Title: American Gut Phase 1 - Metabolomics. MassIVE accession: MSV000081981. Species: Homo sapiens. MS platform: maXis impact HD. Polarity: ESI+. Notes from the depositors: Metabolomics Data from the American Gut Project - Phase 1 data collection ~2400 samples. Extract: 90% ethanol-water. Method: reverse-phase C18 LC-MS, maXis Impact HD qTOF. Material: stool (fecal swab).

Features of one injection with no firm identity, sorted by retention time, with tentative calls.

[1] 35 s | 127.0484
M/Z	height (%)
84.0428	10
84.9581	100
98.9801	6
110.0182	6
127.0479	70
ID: Reads as inorganic or metal-containing ion. A better scan would help confirm this.

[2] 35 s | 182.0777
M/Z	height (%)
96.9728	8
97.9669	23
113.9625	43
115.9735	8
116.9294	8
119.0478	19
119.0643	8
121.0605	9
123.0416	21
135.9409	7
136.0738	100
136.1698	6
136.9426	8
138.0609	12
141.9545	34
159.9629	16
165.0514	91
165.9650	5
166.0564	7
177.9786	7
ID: Reads as inorganic or metal-containing ion. A better scan would help confirm this.

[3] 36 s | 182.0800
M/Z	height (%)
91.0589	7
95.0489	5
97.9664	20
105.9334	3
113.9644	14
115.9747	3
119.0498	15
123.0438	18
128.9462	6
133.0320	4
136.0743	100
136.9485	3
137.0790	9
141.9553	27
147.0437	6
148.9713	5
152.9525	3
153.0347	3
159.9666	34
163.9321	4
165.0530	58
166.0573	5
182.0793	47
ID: Precursor loses NH3 to 165.0530, CH2O2 to 136.0743.
